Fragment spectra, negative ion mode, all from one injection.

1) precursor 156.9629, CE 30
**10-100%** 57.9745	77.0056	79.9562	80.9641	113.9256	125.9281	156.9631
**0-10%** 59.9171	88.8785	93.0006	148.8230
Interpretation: Likely inorganic or metal-containing ion. RT 10.7 min.

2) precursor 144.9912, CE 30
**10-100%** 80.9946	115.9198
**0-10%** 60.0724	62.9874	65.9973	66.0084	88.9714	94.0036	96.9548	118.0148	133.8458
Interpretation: Tentative composition C3HF4O2-. This scan alone may not settle the call. RT 10.7 min.

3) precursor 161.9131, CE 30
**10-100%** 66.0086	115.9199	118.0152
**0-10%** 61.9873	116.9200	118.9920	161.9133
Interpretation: Likely inorganic or metal-containing ion. RT 10.7 min.

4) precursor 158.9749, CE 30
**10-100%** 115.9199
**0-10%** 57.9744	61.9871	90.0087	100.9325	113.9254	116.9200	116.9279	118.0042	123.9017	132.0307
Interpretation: Likely inorganic or metal-containing ion. RT 10.7 min.

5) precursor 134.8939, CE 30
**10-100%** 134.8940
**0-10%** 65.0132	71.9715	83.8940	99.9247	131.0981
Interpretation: Likely inorganic or metal-containing ion. RT 10.7 min.

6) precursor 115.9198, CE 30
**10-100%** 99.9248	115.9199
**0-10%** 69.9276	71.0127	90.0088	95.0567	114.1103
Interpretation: Likely inorganic or metal-containing ion. RT 10.7 min.

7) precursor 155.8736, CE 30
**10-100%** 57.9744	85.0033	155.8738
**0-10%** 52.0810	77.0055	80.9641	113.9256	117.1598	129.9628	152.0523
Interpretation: Likely inorganic or metal-containing ion. This scan alone may not settle the call. RT 10.7 min.

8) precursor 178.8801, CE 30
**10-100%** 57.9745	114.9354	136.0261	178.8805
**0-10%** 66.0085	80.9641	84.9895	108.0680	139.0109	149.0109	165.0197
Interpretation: Likely inorganic or metal-containing ion. RT 10.7 min.

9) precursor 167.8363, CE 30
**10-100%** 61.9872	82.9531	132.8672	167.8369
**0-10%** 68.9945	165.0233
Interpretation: Likely inorganic or metal-containing ion. RT 10.7 min.

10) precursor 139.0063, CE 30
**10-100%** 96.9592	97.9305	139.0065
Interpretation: Tentative composition C3H7O4S-. This scan alone may not settle the call. RT 10.7 min.

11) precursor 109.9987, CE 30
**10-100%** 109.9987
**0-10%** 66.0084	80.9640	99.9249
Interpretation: Likely inorganic or metal-containing ion. This scan alone may not settle the call. RT 10.7 min.

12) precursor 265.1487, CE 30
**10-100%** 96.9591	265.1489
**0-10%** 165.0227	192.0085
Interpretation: Ion formula C12H25O4S-; adduct and structure open. This scan alone may not settle the call. RT 10.7 min.

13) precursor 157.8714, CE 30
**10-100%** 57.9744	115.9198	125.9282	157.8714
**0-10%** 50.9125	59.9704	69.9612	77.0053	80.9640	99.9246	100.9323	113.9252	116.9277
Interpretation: Likely inorganic or metal-containing ion. RT 10.7 min.

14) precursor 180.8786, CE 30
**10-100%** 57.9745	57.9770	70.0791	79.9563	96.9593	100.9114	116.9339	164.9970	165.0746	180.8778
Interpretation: Likely inorganic or metal-containing ion. RT 10.7 min.

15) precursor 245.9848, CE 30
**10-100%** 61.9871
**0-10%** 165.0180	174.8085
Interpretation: Likely inorganic or metal-containing ion. This scan alone may not settle the call. RT 10.8 min.

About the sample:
Sample origin: Homo sapiens
Acquired on: Thermo Q Exactive Orbitrap
Material: cultured cells
Method: negative mode, reversed phase
Time: 24 h
Strain: T24 bladder cancer cell line
Run details: sample source: T24 cells; chromatography: Reversed phase; Acquity UPLC HSS T3 (150 x 2.1mm,1.8um)
Project: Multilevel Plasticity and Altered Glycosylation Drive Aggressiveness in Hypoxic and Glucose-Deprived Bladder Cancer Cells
